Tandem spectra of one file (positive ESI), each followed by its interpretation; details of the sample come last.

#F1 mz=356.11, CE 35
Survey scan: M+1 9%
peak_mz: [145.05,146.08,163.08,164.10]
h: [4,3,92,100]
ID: Composition C16H19O9+; not identified further. What was isolated is the M+1 isotope of that ion. Observed at 18.0 min.

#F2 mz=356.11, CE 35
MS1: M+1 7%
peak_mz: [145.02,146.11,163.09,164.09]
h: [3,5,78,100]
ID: Composition C16H19O9+; not identified further. What was isolated is the M+1 isotope of that ion. Observed at 18.0 min.

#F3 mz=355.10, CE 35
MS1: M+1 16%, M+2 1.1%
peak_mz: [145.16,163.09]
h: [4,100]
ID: Composition C16H19O9+; not identified further. This scan alone may not settle the call. Observed at 18.0 min.

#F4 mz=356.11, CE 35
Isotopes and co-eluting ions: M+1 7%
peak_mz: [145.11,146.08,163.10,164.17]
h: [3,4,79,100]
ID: Composition C16H19O9+; not identified further. What was isolated is the M+1 isotope of that ion. Observed at 17.9 min.

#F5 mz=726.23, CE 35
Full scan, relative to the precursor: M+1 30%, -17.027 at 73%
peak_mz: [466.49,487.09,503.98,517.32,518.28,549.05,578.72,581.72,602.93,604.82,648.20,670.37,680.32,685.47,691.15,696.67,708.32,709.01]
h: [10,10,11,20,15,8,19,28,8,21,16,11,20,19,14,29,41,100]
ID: Tentative composition C32H40NO18+. This ion alone may not settle the call. Observed at 17.8 min.

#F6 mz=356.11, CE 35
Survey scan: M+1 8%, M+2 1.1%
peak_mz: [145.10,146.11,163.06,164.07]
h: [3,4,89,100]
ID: Composition C16H19O9+; not identified further. What was isolated is the M+1 isotope of that ion. Observed at 17.8 min.

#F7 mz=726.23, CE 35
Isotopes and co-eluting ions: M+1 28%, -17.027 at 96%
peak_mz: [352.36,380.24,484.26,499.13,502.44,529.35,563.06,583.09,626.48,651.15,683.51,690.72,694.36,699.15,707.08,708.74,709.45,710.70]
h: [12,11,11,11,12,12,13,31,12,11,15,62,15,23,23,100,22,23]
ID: Tentative composition C32H40NO18+. This ion alone may not settle the call. Observed at 17.8 min.

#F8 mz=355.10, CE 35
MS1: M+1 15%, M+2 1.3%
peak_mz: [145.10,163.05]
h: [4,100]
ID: Composition C16H19O9+; not identified further. This scan alone may not settle the call. Observed at 18.0 min.

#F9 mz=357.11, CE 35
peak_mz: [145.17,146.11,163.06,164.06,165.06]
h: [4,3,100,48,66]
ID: Tentative composition C16H19O9+. What was isolated is the M+2 isotope of that ion. The spectrum may be mixed. Observed at 17.8 min.

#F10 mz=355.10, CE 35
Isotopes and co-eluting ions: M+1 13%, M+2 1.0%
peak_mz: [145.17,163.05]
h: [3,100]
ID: Composition C16H19O9+; not identified further. This scan alone may not settle the call. Observed at 17.8 min.

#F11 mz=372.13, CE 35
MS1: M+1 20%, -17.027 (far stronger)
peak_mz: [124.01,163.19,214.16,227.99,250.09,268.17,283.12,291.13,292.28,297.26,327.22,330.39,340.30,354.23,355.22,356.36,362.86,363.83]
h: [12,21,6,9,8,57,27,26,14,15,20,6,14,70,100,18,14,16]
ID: Tentative composition C16H22NO9+. This ion alone may not settle the call. Observed at 17.8 min.

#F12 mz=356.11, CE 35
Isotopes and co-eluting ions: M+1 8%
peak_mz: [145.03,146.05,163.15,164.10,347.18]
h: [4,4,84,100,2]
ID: Composition C16H19O9+; not identified further. What was isolated is the M+1 isotope of that ion. Observed at 18.0 min.

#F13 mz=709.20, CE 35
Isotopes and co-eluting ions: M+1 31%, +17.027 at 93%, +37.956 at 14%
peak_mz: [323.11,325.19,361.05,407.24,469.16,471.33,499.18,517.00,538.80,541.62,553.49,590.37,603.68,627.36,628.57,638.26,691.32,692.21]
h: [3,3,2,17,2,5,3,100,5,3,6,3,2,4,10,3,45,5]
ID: Tentative composition C32H37O18+. This ion alone may not settle the call. Observed at 17.9 min.

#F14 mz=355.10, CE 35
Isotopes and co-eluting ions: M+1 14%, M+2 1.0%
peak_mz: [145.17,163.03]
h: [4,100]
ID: Composition C16H19O9+; not identified further. This scan alone may not settle the call. Observed at 17.9 min.

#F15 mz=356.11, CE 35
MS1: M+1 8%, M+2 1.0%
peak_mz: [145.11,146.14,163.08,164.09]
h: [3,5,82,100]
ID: Composition C16H19O9+; not identified further. What was isolated is the M+1 isotope of that ion. Observed at 17.9 min.

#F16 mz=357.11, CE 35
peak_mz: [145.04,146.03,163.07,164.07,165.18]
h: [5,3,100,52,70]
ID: Tentative composition C16H19O9+. What was isolated is the M+2 isotope of that ion. The spectrum may be mixed. Observed at 17.9 min.

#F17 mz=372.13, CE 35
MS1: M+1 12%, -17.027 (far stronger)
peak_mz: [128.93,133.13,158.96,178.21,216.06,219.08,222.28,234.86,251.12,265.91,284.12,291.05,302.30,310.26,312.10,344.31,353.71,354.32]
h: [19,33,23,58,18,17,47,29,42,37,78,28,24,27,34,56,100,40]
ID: Tentative composition C16H22NO9+. This ion alone may not settle the call. Observed at 17.9 min.

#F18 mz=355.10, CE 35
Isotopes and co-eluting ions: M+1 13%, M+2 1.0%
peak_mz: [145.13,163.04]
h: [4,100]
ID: Composition C16H19O9+; not identified further. This scan alone may not settle the call. Observed at 17.9 min.

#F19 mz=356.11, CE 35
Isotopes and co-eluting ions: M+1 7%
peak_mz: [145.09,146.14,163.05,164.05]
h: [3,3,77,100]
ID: Composition C16H19O9+; not identified further. What was isolated is the M+1 isotope of that ion. Observed at 17.8 min.

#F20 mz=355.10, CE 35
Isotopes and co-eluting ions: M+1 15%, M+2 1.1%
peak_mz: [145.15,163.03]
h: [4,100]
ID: Composition C16H19O9+; not identified further. This scan alone may not settle the call. Observed at 18.0 min.

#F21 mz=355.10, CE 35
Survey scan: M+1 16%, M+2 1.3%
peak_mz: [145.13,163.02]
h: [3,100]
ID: Composition C16H19O9+; not identified further. This scan alone may not settle the call. Observed at 18.0 min.

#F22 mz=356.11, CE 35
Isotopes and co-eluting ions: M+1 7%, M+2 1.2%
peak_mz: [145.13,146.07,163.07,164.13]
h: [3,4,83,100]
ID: Composition C16H19O9+; not identified further. What was isolated is the M+1 isotope of that ion. Observed at 17.8 min.

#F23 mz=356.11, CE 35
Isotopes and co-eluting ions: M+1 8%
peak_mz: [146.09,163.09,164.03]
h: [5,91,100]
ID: [M+H]+ of C16H18O9; probably Chlorogenic Acid, O=C(C=Cc1ccc(O)c(O)c1)OC1CC(O)(C(=O)O)CC(O)C1O or a near isomer. What was isolated is the M+1 isotope of that ion. Estimated probability 0.81. Observed at 17.9 min.

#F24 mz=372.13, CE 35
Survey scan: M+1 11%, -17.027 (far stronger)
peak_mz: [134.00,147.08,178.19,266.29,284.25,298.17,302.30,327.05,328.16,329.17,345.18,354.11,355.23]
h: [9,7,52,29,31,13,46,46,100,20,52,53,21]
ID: Tentative composition C16H22NO9+. This ion alone may not settle the call. Observed at 17.9 min.

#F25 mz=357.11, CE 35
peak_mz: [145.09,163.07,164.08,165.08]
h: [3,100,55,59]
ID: Tentative composition C16H19O9+. What was isolated is the M+2 isotope of that ion. The spectrum may be mixed. Observed at 17.9 min.

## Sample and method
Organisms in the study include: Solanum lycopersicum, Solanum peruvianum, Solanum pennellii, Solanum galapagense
Mass spectrometer: LTQ-FT (Thermo Fisher Scientific)
Run details: tissue: fruit; cultivar: LA0716; organism: Solanum pennellii
Title: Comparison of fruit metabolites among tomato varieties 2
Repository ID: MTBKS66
